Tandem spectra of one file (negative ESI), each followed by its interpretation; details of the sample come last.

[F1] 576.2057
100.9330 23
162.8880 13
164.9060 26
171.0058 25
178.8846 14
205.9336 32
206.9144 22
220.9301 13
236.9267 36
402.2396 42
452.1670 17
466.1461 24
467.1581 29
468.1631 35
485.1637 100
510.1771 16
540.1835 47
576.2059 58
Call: Losses from the precursor: 2 H2O to 540.1835. RT 437 s. Energy setting: 30.

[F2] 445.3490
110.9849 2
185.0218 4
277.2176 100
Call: Reads as multiply charged ion. This ion alone may not settle the call. The spectrum may be mixed. RT 440 s. Energy setting: 30.

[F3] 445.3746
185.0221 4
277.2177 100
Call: Reads as multiply charged ion. This ion alone may not settle the call. The spectrum may be mixed. RT 441 s. Energy setting: 30.

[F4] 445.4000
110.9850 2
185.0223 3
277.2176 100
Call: Reads as multiply charged ion. This ion alone may not settle the call. The spectrum may be mixed. RT 442 s. Energy setting: 30.

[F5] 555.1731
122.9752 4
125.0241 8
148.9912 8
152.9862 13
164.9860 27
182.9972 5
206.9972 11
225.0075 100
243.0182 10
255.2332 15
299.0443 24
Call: Tentative formulas, best first: C26H35O9S2-, score 0.66. The first would be C26H36O9S2 as [M-H]-. If C26H35O9S2-: fragment formulas: 299.0443 C9H15O9S-, 243.0182 C6H11O8S-, 225.0075 C6H9O7S-, 206.9972 C6H7O6S-, 182.9972 C4H7O6S-, 164.9860 C4H5O5S-, 152.9862 C3H5O5S-, 148.9912 C4H5O4S-, 125.0241 C6H5O3-. The spectrum may be mixed. RT 444 s. Energy setting: 30.

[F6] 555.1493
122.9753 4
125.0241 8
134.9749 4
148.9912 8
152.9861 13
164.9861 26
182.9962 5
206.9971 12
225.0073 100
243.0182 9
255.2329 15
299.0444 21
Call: By mass alone: 125.0241 C6H5O3-. Tentative formulas, best first: C24H31N2O9S2-, score 0.09. The spectrum may be mixed. RT 444 s. Energy setting: 30.

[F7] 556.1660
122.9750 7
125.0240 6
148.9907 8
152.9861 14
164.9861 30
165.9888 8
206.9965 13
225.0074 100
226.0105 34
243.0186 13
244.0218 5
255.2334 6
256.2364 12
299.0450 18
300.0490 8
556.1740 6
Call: Tentative formulas, best first: C28H30NO9S-, score 0.22. The spectrum may be mixed. RT 446 s. Energy setting: 30.

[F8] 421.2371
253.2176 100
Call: Likely formula C20H39O7P ([M-H]-, ion C20H38O7P-). Likely class: Glycerophospholipids. A better scan would help confirm this. RT 449 s. Energy setting: 30.
Fragment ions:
- 253.2176 C16H29O2- (C4H9O5P lost)
Structure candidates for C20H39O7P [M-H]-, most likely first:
- CCCCCCC=CCCCCCCCC(=O)OCC(O)COP(=O)(O)OC (in silico): 16%
- CCCCCCC=CCCCCCCCC(=O)OC(CO)COP(=O)(O)OC (in silico): 3%
- something else: 81%

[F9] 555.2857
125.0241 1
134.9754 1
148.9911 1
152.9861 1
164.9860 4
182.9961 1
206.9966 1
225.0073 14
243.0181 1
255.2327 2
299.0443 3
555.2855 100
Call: [M-H]- of C25H48O11S; a weak lead is CCCCCCCCCCCCCCCC(=O)OC(CO)COC1OC(CS(=O)(=O)O)C(O)C(O)C1O or something close to it. Likely class: Glycerolipids. RT 451 s. Energy setting: 30.
Fragment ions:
- 555.2855 C25H47O11S- precursor
- 299.0443 C9H15O9S-
- 255.2327 C16H31O2-
- 243.0181 C6H11O8S-
- 225.0073 C6H9O7S-
- 206.9966 C6H7O6S-
- 182.9961 C4H7O6S-
- 164.9860 C4H5O5S-
- 152.9861 C3H5O5S-
- 148.9911 C4H5O4S-
- 134.9754 C3H3O4S-
- 125.0241 C6H5O3-

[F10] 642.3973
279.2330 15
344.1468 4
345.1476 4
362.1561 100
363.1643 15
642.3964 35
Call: Tentative formulas, best first: C32H56N3O10-, score 0.32; C30H61NO11P-, score 0.28. RT 457 s. Energy setting: 30.

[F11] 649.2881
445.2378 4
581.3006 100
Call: Tentatively the lipid SQMG 18:1 (C27H50O11S, [M-H+HCOONa]-). This ion alone may not settle the call. RT 459 s. Energy setting: 30.
Fragment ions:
- 581.3006 C27H49O11S- (CHNaO2 lost)

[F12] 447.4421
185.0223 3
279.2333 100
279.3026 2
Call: Reads as multiply charged ion. This ion alone may not settle the call. The spectrum may be mixed. RT 467 s. Energy setting: 30.

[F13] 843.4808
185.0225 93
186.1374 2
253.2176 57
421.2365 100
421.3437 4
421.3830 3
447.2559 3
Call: Tentative composition C40H77O14P2-. This ion alone may not settle the call. RT 469 s. Energy setting: 30.
Fragment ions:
- 253.2176 C16H29O2-
- 185.0225 C4H10O6P-

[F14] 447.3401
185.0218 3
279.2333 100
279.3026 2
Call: Tentative formulas, best first: C28H48O2P-, score 0.18. The spectrum may be mixed. RT 473 s. Energy setting: 30.

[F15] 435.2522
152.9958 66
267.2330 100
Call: Likely the lipid LPA 18:1 (C21H41O7P, [M-H]-). RT 477 s. Energy setting: 30.
Fragment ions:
- 267.2330 C17H31O2- (C4H9O5P lost)
- 152.9958 C3H6O5P-

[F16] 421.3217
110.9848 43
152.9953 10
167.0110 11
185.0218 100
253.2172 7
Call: Reads as multiply charged ion. This ion alone may not settle the call. The spectrum may be mixed. RT 484 s. Energy setting: 30.

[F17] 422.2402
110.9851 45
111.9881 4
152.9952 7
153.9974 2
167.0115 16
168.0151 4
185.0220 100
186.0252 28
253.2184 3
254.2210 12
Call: Likely formula C20H39O7P ([M-H]-, ion C20H38O7P-). Likely class: Glycerophospholipids. What was isolated is the M+1 isotope of that ion. RT 490 s. Energy setting: 30.

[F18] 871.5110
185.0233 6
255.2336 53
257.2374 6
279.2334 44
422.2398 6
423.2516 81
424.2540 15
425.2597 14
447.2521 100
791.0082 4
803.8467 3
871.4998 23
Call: Tentative composition C42H81O14P2-. This ion alone may not settle the call. RT 495 s. Energy setting: 30.
Fragment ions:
- 871.4998 C42H81O14P2- precursor
- 279.2334 C18H31O2-
- 255.2336 C16H31O2-

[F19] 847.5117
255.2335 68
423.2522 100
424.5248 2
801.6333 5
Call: Composition C40H81O14P2-; not identified further. Likely class: Glycerophospholipids. This ion alone may not settle the call. RT 504 s. Energy setting: 30.
Fragment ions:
- 255.2335 C16H31O2-

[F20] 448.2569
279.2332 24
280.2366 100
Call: Tentative composition C22H40O7P-. What was isolated is the M+1 isotope of that ion. RT 506 s. Energy setting: 30.

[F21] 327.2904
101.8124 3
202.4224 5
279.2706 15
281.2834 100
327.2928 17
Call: Composition C20H39O3-; not identified further. Likely class: Fatty Acyls. RT 507 s. Energy setting: 30.
Fragment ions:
- 327.2928 C20H39O3- precursor
- 281.2834 C19H37O- (CH2O2 lost)

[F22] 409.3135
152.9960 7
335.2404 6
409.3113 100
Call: Composition C28H41O2-; not identified further. A better scan would help confirm this. RT 510 s. Energy setting: 30.

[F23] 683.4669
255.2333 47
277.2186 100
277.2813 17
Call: Composition C38H68O8P-; not identified further. A better scan would help confirm this. RT 524 s. Energy setting: 30.

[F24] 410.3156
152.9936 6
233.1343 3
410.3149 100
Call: Tentative composition C28H41O2-. What was isolated is the M+1 isotope of that ion. RT 530 s. Energy setting: 30.

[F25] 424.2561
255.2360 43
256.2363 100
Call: Tentative composition C20H40O7P-. What was isolated is the M+1 isotope of that ion. RT 536 s. Energy setting: 30.

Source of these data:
Source: Ipomoea batatas
Instrument: Shimadzu LCMS-9030
Run details: extract: 80% methanol; method: reversed-phase C18, negative mode, Shimadzu LCMS-9030 qTOF; strain: Jane; material: leaves; number: 4; sample source: leaves Biological Replication
Data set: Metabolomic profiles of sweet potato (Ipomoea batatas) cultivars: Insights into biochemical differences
